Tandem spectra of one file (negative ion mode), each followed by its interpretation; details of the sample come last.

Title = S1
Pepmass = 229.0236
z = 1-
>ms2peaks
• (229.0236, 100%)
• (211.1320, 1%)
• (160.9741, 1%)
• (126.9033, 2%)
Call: Likely inorganic or metal-containing ion. A better scan would help confirm this. Elutes at 16.5 min. CE 25.

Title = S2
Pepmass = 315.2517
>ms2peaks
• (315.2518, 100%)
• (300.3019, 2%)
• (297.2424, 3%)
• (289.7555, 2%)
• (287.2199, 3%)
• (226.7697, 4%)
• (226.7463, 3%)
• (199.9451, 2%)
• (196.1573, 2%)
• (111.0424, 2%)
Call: The ion is C18H35O4-. A better scan would help confirm this. Elutes at 16.5 min. CE 25.

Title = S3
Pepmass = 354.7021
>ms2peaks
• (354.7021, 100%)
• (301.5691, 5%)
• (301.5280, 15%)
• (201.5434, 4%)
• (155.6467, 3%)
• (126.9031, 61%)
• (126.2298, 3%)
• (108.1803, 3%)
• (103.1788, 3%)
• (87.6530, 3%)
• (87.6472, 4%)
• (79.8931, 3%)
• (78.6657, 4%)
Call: Likely inorganic or metal-containing ion. A better scan would help confirm this. Elutes at 16.5 min. CE 25.

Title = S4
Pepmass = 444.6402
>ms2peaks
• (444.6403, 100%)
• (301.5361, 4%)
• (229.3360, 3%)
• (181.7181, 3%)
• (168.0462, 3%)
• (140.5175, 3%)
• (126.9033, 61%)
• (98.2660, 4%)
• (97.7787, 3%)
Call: Likely inorganic or metal-containing ion. A better scan would help confirm this. Elutes at 16.6 min. CE 25.

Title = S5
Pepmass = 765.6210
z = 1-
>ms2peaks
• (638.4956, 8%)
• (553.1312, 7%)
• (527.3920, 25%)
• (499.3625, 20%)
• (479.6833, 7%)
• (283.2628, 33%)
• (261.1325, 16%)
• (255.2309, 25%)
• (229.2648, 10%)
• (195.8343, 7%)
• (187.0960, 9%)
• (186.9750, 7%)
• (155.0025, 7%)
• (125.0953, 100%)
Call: Best ion formula, uncertain: C46H85O8-. Elutes at 16.6 min. CE 25.
Fragment ions: 527.3920: C30H55O7-; 283.2628: C18H35O2-; 261.1325: C12H21O6-; 255.2309: C16H31O2-; 187.0960: C9H15O4-; 125.0953: C8H13O-

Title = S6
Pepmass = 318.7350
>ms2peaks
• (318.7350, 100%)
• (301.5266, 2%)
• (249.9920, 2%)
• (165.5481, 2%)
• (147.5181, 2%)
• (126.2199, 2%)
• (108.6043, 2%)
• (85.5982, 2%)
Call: Likely inorganic or metal-containing ion. A better scan would help confirm this. Elutes at 16.6 min. CE 25.

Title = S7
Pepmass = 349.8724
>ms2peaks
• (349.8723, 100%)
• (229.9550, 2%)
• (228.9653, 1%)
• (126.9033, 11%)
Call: Likely inorganic or metal-containing ion. A better scan would help confirm this. Elutes at 16.6 min. CE 25.

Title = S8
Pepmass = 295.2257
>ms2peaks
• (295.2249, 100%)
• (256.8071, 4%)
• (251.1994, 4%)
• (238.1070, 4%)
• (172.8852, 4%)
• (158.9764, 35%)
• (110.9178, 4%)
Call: Likely inorganic or metal-containing ion. A better scan would help confirm this. Elutes at 16.6 min. CE 25.

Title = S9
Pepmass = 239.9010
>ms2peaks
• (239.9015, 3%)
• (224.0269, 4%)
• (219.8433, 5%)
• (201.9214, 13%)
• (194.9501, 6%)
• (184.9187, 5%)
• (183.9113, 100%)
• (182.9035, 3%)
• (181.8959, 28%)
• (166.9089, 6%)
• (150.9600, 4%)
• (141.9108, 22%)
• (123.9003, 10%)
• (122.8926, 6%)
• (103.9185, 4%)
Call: Likely inorganic or metal-containing ion. Elutes at 16.6 min. CE 25.

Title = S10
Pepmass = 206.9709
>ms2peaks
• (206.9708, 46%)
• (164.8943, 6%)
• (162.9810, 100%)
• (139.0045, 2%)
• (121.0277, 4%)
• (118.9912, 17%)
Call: Likely inorganic or metal-containing ion. A better scan would help confirm this. Elutes at 16.6 min. CE 25.

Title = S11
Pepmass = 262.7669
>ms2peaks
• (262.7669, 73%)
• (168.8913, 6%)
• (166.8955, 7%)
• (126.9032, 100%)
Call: Likely inorganic or metal-containing ion. Elutes at 16.7 min. CE 25.

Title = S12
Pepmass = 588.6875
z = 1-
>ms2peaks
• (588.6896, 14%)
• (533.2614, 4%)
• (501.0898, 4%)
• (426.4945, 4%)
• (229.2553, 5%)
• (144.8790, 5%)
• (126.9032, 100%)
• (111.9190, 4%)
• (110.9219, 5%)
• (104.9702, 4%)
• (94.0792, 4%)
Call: Likely inorganic or metal-containing ion. Elutes at 16.7 min. CE 25.

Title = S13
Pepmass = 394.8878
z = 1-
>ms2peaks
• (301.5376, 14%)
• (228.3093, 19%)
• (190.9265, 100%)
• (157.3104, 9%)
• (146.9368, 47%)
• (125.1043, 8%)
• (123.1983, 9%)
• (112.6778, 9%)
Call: Likely inorganic or metal-containing ion. A better scan would help confirm this. Elutes at 16.7 min. CE 25.

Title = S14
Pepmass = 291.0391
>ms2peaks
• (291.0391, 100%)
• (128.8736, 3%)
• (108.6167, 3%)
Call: Likely inorganic or metal-containing ion. A better scan would help confirm this. Elutes at 16.7 min. CE 25.

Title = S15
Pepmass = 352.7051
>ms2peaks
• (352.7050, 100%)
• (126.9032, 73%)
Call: Likely inorganic or metal-containing ion. A better scan would help confirm this. Elutes at 16.7 min. CE 25.

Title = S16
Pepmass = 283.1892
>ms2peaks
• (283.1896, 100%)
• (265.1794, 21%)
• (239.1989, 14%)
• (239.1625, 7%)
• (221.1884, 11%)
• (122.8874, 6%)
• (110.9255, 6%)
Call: Likely formula C16H28O4 ([M-H]-, ion C16H27O4-). Likely class: Fatty Acyls. Elutes at 16.7 min. CE 25.
Fragment ions: 283.1896: precursor; 265.1794: C16H25O3- (loss of H2O); 239.1989: C15H27O2- (loss of CO2); 239.1625: C14H23O3- (loss of C2H4O)

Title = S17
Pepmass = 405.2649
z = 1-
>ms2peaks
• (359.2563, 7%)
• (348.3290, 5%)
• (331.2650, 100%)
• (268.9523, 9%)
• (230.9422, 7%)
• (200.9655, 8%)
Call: Losses from the precursor: C2H2O3 to 331.2650. Tentative formulas, best first: C21H41O5S- (score 0.10, explains 43%). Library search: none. Elutes at 16.7 min. CE 25.

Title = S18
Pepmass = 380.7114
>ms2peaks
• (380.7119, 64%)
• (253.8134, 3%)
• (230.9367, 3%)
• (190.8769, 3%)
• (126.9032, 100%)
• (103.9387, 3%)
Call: Likely inorganic or metal-containing ion. Elutes at 16.8 min. CE 25.

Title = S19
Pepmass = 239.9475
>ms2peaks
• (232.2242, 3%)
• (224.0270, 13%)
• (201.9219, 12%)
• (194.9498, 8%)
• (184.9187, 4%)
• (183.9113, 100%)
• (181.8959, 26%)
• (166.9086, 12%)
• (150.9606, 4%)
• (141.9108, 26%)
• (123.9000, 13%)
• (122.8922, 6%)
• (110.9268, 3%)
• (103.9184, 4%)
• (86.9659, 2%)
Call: Likely inorganic or metal-containing ion. The spectrum may be mixed. Elutes at 16.8 min. CE 25.

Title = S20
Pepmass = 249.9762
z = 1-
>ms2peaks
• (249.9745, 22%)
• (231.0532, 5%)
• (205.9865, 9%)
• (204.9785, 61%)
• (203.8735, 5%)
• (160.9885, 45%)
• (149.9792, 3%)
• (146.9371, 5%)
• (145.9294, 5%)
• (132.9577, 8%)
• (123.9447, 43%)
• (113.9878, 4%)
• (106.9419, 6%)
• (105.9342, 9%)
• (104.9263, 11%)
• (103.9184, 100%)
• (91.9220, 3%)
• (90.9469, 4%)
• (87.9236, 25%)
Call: Likely inorganic or metal-containing ion. Elutes at 16.9 min. CE 25.

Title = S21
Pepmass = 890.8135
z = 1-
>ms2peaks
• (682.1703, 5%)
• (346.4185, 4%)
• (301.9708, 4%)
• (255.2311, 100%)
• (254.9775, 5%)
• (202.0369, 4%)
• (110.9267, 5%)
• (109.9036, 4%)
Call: Best ion formula, uncertain: C56H108NO6-. Elutes at 16.9 min. CE 25.
Fragment ions: 255.2311: C16H31O2-

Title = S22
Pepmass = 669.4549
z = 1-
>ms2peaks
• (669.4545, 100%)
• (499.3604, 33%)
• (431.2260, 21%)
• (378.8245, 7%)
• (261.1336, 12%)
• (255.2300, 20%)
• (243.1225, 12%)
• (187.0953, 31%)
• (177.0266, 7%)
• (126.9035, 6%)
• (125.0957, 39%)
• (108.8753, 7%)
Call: Best ion formula, uncertain: C37H65O10-. Elutes at 16.9 min. CE 25.
Fragment ions: 669.4545: precursor; 499.3604: C28H51O7-; 431.2260: C21H35O9-; 243.1225: C12H19O5-; 187.0953: C9H15O4-; 125.0957: C8H13O-

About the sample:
Instrument: Thermo Q Exactive Plus Orbitrap
Run type: pooled QC
Method: negative mode, reversed phase C18
Run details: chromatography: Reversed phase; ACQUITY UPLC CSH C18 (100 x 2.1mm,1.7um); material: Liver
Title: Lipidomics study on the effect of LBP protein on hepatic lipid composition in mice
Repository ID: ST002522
